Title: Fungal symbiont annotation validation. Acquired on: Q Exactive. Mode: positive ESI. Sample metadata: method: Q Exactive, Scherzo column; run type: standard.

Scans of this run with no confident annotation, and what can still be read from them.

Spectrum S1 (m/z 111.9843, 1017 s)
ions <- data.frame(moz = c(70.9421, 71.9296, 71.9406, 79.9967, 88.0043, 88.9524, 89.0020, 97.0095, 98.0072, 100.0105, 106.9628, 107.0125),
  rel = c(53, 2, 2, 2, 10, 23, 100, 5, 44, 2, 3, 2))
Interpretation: Likely inorganic or metal-containing ion. A better scan would help confirm this.

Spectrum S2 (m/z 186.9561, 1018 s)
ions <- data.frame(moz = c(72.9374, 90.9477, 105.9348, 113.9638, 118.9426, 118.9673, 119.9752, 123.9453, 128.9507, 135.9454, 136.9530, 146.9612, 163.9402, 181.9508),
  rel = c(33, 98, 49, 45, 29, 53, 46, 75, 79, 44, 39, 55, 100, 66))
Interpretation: Likely inorganic or metal-containing ion.

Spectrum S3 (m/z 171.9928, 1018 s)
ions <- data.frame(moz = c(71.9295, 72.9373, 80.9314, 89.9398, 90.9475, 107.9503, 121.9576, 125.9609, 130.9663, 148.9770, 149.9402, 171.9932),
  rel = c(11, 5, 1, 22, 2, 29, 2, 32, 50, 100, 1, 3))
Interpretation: Likely inorganic or metal-containing ion.

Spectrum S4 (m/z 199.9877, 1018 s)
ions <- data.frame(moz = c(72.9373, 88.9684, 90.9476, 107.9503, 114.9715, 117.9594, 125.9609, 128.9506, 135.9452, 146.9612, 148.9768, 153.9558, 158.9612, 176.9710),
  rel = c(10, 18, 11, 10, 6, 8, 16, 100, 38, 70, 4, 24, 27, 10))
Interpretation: Likely inorganic or metal-containing ion.

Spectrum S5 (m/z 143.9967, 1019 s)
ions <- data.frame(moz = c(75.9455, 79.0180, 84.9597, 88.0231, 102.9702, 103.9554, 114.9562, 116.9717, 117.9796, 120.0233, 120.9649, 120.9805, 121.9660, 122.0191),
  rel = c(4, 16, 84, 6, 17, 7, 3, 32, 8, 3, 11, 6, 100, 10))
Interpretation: Likely inorganic or metal-containing ion.

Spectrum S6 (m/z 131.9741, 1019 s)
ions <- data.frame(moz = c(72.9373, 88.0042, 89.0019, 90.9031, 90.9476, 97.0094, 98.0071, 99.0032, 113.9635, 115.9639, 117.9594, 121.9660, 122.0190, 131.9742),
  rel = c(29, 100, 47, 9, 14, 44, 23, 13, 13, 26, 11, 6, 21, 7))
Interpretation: Reads as iron adduct ion (FeC2H6NO2+).

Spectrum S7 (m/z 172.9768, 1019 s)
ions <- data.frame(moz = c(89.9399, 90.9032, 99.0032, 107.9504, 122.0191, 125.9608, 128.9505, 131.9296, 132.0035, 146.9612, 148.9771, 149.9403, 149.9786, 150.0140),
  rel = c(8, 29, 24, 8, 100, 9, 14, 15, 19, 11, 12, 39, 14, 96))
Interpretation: Likely inorganic or metal-containing ion.

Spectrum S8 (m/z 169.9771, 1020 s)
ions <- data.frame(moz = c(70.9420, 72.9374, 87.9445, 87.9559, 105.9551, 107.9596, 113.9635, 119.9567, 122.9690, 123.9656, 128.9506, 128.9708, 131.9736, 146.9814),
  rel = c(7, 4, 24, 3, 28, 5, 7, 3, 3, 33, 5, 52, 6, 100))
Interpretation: Likely inorganic or metal-containing ion.

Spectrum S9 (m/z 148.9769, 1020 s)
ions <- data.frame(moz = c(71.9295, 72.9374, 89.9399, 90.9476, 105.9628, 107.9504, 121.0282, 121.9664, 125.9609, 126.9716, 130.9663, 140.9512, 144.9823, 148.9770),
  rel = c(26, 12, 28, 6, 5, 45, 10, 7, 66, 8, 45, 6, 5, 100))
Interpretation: Likely inorganic or metal-containing ion.

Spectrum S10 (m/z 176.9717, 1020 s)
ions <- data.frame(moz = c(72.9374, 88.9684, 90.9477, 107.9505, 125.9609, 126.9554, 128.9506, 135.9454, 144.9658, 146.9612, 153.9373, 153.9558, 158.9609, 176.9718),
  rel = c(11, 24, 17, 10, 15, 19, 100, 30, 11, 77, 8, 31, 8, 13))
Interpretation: Likely inorganic or metal-containing ion.

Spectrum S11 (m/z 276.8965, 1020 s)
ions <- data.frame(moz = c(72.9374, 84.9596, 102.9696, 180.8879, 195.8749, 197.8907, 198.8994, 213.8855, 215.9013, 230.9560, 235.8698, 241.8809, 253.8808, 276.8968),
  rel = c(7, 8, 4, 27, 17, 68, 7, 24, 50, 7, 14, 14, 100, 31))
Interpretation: Likely inorganic or metal-containing ion.

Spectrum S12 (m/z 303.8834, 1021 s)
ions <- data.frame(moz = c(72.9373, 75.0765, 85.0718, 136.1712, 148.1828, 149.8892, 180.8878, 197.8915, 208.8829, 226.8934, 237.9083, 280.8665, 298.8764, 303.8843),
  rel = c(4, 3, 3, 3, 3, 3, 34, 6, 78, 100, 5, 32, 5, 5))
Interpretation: Likely inorganic or metal-containing ion.

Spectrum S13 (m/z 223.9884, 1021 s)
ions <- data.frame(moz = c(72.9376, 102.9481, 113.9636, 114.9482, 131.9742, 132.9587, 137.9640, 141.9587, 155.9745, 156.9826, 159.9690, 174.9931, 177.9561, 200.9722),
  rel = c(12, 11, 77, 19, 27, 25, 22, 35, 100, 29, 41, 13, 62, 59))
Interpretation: Likely inorganic or metal-containing ion.

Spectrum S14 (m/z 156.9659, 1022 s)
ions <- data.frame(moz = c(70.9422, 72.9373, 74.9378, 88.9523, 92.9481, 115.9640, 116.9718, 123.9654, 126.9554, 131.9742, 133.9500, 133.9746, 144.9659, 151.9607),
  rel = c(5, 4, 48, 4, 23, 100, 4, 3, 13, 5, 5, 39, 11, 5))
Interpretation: Likely inorganic or metal-containing ion.

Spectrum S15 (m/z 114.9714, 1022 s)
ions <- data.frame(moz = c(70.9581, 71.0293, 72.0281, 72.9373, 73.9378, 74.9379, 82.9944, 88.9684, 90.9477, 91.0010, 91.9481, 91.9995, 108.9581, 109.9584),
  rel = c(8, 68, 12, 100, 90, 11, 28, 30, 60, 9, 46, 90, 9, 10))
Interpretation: Likely inorganic or metal-containing ion.
